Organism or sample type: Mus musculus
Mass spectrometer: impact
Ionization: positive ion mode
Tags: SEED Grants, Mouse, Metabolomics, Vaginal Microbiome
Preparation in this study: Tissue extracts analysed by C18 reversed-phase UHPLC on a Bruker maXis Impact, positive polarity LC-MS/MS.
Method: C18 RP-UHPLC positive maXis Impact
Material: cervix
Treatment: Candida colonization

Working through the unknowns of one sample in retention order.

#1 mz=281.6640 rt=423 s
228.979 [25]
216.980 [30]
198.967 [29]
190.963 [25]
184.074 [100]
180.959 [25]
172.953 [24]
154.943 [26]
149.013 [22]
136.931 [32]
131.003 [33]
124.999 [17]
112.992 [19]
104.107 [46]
Likely inorganic or metal-containing ion. A better scan would help confirm this. Confidence 0.74.

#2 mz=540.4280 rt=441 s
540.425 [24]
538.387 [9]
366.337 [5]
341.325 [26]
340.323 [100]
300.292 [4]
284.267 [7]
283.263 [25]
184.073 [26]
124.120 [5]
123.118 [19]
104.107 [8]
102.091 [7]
C31H58NO6+; most likely C31H57NO6 as [M+H]+. No structure assigned. A better scan would help confirm this. Confidence 0.75.
Annotated peaks: 540.425 C31H58NO6+ (precursor); 366.337 C23H44NO2+; 340.323 C21H42NO2+; 300.292 C18H38NO2+; 283.263 C18H35O2+; 184.073 C9H12O4+•; 123.118 C9H15+; 104.107 C5H14NO+; 102.091 C5H12NO+
Chance of each structure for C31H57NO6 [M+H]+: CCCCCCCCCCCCCCCC(=O)OCCN1C(C)(C)CC(OC(=O)CCC(=O)O)CC1(C)C (in silico), p=0.18; none of these, p=0.82

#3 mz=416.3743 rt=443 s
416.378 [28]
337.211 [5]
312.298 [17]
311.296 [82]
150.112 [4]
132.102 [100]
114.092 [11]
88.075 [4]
Tentatively CCCCCCCCCCCCCCCCCC(=O)OCCN(CCO)CCO or a related isomer (C24H49NO4, [M+H]+). Confidence 0.63.
Annotated peaks: 416.378 C24H50NO4+ (precursor); 311.296 C20H39O2+; 150.112 C6H16NO3+; 132.102 C6H14NO2+; 114.092 C6H12NO+; 88.075 C4H10NO+
Chance of each structure for C24H49NO4 [M+H]+: CCCCCCCCCCCCCCCCCC(=O)OCCN(CCO)CCO, p=0.63; none of these, p=0.37

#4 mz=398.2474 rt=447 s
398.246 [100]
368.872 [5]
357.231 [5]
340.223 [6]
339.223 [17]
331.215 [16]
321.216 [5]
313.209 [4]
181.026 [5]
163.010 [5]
Ion formula C26H33NNaO+; adduct and structure open. This ion alone may not settle the call.

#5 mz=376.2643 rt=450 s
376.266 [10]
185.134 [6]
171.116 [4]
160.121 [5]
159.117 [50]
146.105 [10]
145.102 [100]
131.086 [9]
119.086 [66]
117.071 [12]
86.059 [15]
Ion formula probably C26H34NO+. Confidence 0.58.
Annotated peaks: 376.266 C26H34NO+ (precursor); 185.134 C14H17+; 171.116 C13H15+; 159.117 C12H15+; 145.102 C11H13+; 131.086 C10H11+; 119.086 C9H11+; 117.071 C9H9+

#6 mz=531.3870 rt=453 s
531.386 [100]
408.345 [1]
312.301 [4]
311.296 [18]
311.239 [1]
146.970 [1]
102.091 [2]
C27H56NaO8+; most likely C27H56O8 as [M+Na]+. No structure assigned. This ion alone may not settle the call. Confidence 0.70.
Annotated peaks: 531.386 C27H56NaO8+ (precursor); 311.296 C20H39O2+

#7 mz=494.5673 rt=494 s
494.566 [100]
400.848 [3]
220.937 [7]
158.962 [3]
Ion formula probably C34H72N+.

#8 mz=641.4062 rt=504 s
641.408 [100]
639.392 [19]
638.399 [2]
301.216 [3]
Ion formula probably C36H58NaO8+. A better scan would help confirm this.

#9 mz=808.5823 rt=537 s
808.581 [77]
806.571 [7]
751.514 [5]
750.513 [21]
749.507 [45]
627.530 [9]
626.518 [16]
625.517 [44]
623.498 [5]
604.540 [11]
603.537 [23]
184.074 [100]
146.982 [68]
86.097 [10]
Ion formula probably C46H81NO8P+. The selected precursor is its M+2 isotope peak. Confidence 0.50.

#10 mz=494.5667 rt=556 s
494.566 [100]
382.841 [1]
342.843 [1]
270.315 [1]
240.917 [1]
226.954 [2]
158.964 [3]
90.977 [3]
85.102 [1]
Likely inorganic or metal-containing ion. Confidence 0.80.

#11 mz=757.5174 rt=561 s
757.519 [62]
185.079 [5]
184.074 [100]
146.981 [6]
A weak lead: PS O-34:5, C40H70NO9P, [M+NH4]+. A better scan would help confirm this. Confidence 0.53.
Annotated peaks: 757.519 C40H74N2O9P+ (precursor); 184.074 C5H15NO4P+

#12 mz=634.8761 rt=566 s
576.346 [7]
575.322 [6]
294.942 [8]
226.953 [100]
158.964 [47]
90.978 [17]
Likely inorganic or metal-containing ion. Confidence 0.80.

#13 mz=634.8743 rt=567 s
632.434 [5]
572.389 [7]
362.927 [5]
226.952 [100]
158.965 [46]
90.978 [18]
Likely inorganic or metal-containing ion. Confidence 0.80.

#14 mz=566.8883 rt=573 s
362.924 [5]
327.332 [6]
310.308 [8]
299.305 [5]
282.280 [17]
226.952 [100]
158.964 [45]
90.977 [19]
Likely inorganic or metal-containing ion. Confidence 0.80.

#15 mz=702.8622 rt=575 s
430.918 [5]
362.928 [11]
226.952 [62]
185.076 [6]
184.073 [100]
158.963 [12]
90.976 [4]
Reads as salt cluster ion (C7H14O21P2Na9+). A better scan would help confirm this. Confidence 0.75.
